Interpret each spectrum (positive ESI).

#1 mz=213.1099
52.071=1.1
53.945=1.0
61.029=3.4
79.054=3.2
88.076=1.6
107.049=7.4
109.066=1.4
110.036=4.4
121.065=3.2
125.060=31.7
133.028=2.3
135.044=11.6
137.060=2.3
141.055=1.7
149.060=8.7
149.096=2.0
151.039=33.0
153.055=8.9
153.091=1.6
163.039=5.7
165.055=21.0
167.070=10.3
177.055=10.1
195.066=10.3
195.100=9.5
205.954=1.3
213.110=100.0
Tentative composition C9H18NaO4+. The call may need more than this one scan. It comes off at 0.9 min.

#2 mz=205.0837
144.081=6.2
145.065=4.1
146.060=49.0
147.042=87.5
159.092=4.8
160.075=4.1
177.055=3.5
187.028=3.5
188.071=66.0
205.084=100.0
Tentative composition C10H14NaO3+. This scan alone may not settle the call. It comes off at 1.0 min.

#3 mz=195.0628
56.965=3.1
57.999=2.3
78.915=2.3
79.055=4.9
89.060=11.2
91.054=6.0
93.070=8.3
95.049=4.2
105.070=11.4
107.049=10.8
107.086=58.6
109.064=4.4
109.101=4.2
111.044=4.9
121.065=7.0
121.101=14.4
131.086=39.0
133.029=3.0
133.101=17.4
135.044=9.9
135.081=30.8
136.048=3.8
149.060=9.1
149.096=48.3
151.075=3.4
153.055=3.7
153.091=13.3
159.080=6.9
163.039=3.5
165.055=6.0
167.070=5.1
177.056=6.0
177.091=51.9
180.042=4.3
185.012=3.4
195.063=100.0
Tentative composition C8H12NaO4+. It comes off at 1.0 min.

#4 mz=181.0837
55.018=0.9 "C3H3O+"
65.039=1.3 "C5H5+"
67.055=0.9 "C5H7+"
71.049=1.7 "C4H7O+"
79.054=1.8 "C6H7+"
81.034=0.8 "C5H5O+"
83.049=2.4 "C5H7O+ (loss of C3H7NaO2)"
85.029=0.9 "C4H5O2+ (loss of C4H9NaO)"
91.054=3.1 "C7H7+ (loss of CH7NaO3)"
93.070=11.4 "C7H9+ (loss of CH5NaO3)"
95.049=6.2 "C6H7O+ (loss of C2H7NaO2)"
95.086=0.9 "C7H11+ (loss of CH3NaO3)"
97.065=1.6 "C6H9O+ (loss of C2H5NaO2)"
99.044=8.7 "C5H7O2+ (loss of C3H7NaO)"
103.054=1.4 "C8H7+ (loss of H7NaO3)"
107.049=1.5 "C7H7O+ (loss of CH7NaO2)"
107.086=4.8 "C8H11+ (loss of H3NaO3)"
109.065=1.2 "C7H9O+ (loss of CH5NaO2)"
111.044=1.5 "C6H7O2+ (loss of C2H7NaO)"
111.080=2.7 "C7H11O+ (loss of CH3NaO2)"
117.070=1.7
121.065=11.2 "C8H9O+ (loss of H5NaO2)"
121.101=1.2
123.044=5.1
125.059=1.6 "C7H9O2+ (loss of CH5NaO)"
135.080=14.9
139.076=4.4 "C8H11O2+ (loss of H3NaO)"
141.054=0.8
149.060=2.1
151.040=1.1
153.091=4.2
163.075=11.0
163.112=1.1
166.063=3.6
171.065=1.7
181.084=100.0 "C8H14NaO3+ (precursor)"
Tentative composition C8H14NaO3+. Another ion of the same compound would help confirm this. Confidence 0.76. It comes off at 1.0 min.

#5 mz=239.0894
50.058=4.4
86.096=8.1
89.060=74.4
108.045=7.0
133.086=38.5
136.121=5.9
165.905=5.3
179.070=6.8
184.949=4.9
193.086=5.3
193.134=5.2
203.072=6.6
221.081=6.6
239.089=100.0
Small ions: 133.086 C6H13O3+, 108.045 C6H6NO+, 89.060 C4H9O2+, 86.096 C5H12N+. Often a marker: 133.086 (polyethylene glycol unit), 89.060 (polyethylene glycol unit); isomers are possible. No formula scored well. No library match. It comes off at 1.0 min.

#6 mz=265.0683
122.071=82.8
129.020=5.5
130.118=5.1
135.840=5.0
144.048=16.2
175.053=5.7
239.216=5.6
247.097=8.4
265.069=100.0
Ion formula C11H14NaO6+; adduct and structure open. Another ion of the same compound would help confirm this. It comes off at 1.0 min.

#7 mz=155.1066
55.018=5.6 "C3H3O+"
56.965=7.3
67.055=13.4 "C5H7+ (loss of C4H8O2)"
69.034=4.3 "C4H5O+ (loss of C5H10O)"
69.070=4.6 "C5H9+ (loss of C4H6O2)"
71.049=18.2 "C4H7O+ (loss of C5H8O)"
72.937=19.6
79.054=6.0 "C6H7+ (loss of C3H8O2)"
81.034=4.0 "C5H5O+ (loss of C4H10O)"
81.070=41.7 "C6H9+ (loss of C3H6O2)"
83.049=14.8 "C5H7O+ (loss of C4H8O)"
85.065=8.9 "C5H9O+ (loss of C4H6O)"
90.948=7.7
91.054=4.0
93.070=15.2 "C7H9+ (loss of C2H6O2)"
95.049=35.8 "C6H7O+ (loss of C3H8O)"
95.086=26.1 "C7H11+ (loss of C2H4O2)"
97.065=52.9 "C6H9O+ (loss of C3H6O)"
99.044=56.7 "C5H7O2+ (loss of C4H8)"
107.086=4.5 "C8H11+ (loss of CH4O2)"
109.065=37.8 "C7H9O+ (loss of C2H6O)"
109.101=16.9 "C8H13+ (loss of CH2O2)"
111.044=100.0 "C6H7O2+ (loss of C3H8)"
111.080=16.8 "C7H11O+ (loss of C2H4O)"
113.060=4.3 "C6H9O2+ (loss of C3H6)"
113.964=42.3
123.044=13.7
127.039=6.3
127.075=16.7 "C7H11O2+ (loss of C2H4)"
129.055=26.9
131.974=29.2
137.023=10.0
137.060=16.4
137.096=17.7 "C9H13O+ (loss of H2O)"
140.047=37.2
155.107=69.6 "C9H15O2+ (precursor)"
Ion C9H15O2+, likely [M+H]+ of C9H14O2; structure open. Confidence 0.83. It comes off at 1.0 min.

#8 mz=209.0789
56.965=3.0
59.050=9.6 "C3H7O+"
95.086=3.3 "C7H11+"
97.029=3.8 "C5H5O2+"
99.044=9.5 "C5H7O2+"
103.075=8.3 "C5H11O2+"
105.070=3.6 "C8H9+"
107.086=6.0 "C8H11+"
109.065=5.4 "C7H9O+"
121.065=6.2 "C8H9O+ (loss of CH5NaO3)"
123.044=16.1 "C7H7O2+ (loss of C2H7NaO2)"
123.081=8.2 "C8H11O+ (loss of CH3NaO3)"
131.050=18.5 "C9H7O+ (loss of H7NaO3)"
131.085=6.3
135.080=4.8 "C9H11O+ (loss of H3NaO3)"
147.044=7.2
149.060=72.2 "C9H9O2+ (loss of H5NaO2)"
149.096=7.1
151.040=4.0
151.075=14.0 "C9H11O2+ (loss of H3NaO2)"
151.112=10.3
163.075=14.0
177.055=5.1
185.928=3.6
186.966=4.4
191.070=10.2
191.107=6.4
201.044=4.2
203.939=8.7
209.079=100.0 "C9H14NaO4+ (precursor)"
Tentative composition C9H14NaO4+. This scan alone may not settle the call. Confidence 0.74. It comes off at 1.1 min.

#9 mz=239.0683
61.086=11.1
75.964=10.6
89.060=100.0 "C4H9O2+"
99.044=12.0 "C5H7O2+"
109.065=13.2 "C7H9O+"
128.107=31.7
133.086=48.7 "C6H13O3+"
137.060=12.1 "C8H9O2+"
165.055=11.5
182.191=11.5
197.012=13.7
221.013=31.7
221.048=19.7
221.079=22.1
Tentative composition C10H16KO4+. Another ion of the same compound would help confirm this. Confidence 0.68. It comes off at 1.2 min.

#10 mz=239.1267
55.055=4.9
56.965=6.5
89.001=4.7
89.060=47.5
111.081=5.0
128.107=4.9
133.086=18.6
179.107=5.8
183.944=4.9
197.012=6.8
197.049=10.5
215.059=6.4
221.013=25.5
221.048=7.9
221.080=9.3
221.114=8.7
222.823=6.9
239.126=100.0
Small ions: 133.086 C6H13O3+, 128.107 C7H14NO+, 111.081 C7H11O+, 89.060 C4H9O2+. Often a marker: 133.086 (polyethylene glycol unit), 89.060 (polyethylene glycol unit); isomers are possible. No formula scored well. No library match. It comes off at 1.2 min.

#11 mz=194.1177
56.965=2.3
58.066=13.5 "C3H8N+"
107.050=2.6 "C7H7O+ (loss of C4H9NO)"
121.065=1.7
135.044=48.0 "C8H7O2+ (loss of C3H9N)"
148.076=2.0 "C9H10NO+ (loss of C2H6O)"
174.821=1.7
176.071=2.0
189.044=2.8
194.118=100.0 "C11H16NO2+ (precursor)"
Ion C11H16NO2+, likely [M]+ of C11H16NO2; structure open. Confidence 0.87. It comes off at 1.3 min.
Chance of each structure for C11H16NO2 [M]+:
(4-carboxyphenyl)methyl-trimethylazanium, C[N+](C)(C)Cc1ccc(C(=O)O)cc1 50%
(3-carboxyphenyl)methyl-trimethylazanium, C[N+](C)(C)Cc1cccc(C(=O)O)c1 6%
not listed 44%

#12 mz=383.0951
65.986=6.3
70.077=5.4
118.891=6.2
129.166=7.4
176.985=7.5
220.071=15.4 "C10H13NaO4+•"
221.079=19.5 "C10H14NaO4+"
383.094=100.0 "C15H20NaO10+ (precursor)"
Tentative composition C15H20NaO10+. Confidence 0.75. It comes off at 1.3 min.

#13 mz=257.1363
55.055=3.2 "C4H7+"
83.086=2.7 "C6H11+"
84.045=4.2
101.071=2.5
111.080=10.5 "C7H11O+"
123.043=2.4
125.899=2.1
128.107=3.4
129.066=3.5
130.050=12.9
147.077=7.1
183.099=64.9 "C8H16NaO3+ (loss of C3H6O2)"
221.012=3.8
239.023=19.6
239.059=2.7
239.126=6.8 "C11H20NaO4+ (loss of H2O)"
257.136=100.0 "C11H22NaO5+ (precursor)"
Ion C11H22NaO5+, likely [M+Na]+ of C11H22O5; structure open. Confidence 0.81. It comes off at 1.4 min.

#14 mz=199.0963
53.039=3.1
55.018=4.0 "C3H3O+"
69.070=4.5 "C5H9+"
71.050=4.5 "C4H7O+"
74.097=3.9
79.055=3.3
93.070=17.6 "C7H9+"
95.049=34.1 "C6H7O+"
97.065=11.6 "C6H9O+"
99.044=5.1 "C5H7O2+"
107.086=5.7 "C8H11+ (loss of C2H4O4)"
111.044=4.8 "C6H7O2+ (loss of C4H8O2)"
111.081=18.2 "C7H11O+ (loss of C3H4O3)"
114.846=3.4
121.065=6.5 "C8H9O+ (loss of C2H6O3)"
123.044=19.2 "C7H7O2+ (loss of C3H8O2)"
135.081=18.7 "C9H11O+ (loss of CH2O2 + H2O)"
139.076=26.2 "C8H11O2+ (loss of C2H4O2)"
140.047=100.0 "C7H8O3+•"
141.055=17.1 "C7H9O3+ (loss of C3H6O)"
153.091=8.7 "C9H13O2+ (loss of CH2O2)"
155.070=20.4 "C8H11O3+ (loss of C2H4O)"
163.075=9.7 "C10H11O2+ (loss of 2 H2O)"
173.084=4.8
181.049=4.7
181.086=20.7 "C10H13O3+ (loss of H2O)"
199.096=28.0 "C10H15O4+ (precursor)"
Tentative composition C10H15O4+. This scan alone may not settle the call. Confidence 0.60. It comes off at 1.4 min.

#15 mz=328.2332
89.060=94.7 "C4H9O2+"
133.086=70.3 "C6H13O3+"
177.112=25.8 "C8H17O4+"
195.123=4.8 "C8H19O5+"
239.149=3.7
283.176=100.0 "C12H27O7+ (loss of C2H7N)"
328.233=7.6 "C14H34NO7+ (precursor)"
Tentatively CCOCCOCCOCCOCCOCCOCCO (C14H30O7, [M+NH4]+). Class: Organooxygen compounds. Confidence 0.63. It comes off at 1.4 min.
Chance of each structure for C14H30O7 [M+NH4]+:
CCOCCOCCOCCOCCOCCOCCO 63%
not listed 37%

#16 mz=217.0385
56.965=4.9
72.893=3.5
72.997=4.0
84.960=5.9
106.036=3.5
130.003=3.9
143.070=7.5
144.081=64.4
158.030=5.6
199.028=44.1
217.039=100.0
Losses from the precursor: H2O to 199.028. Small ions: 143.070 C7H11O3+. No formula scored well. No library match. It comes off at 1.5 min.

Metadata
Organism: Homo sapiens
MS platform: Q Exactive
Treatment: bacteriophage therapy with antibiotics
Extract: ethanol-water (9:1)
Time: day 14
Material: feces swab
Clinical group: Staphylococcus aureus device infection
Method: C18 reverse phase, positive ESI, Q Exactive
Project: Bacteriophage
Tags: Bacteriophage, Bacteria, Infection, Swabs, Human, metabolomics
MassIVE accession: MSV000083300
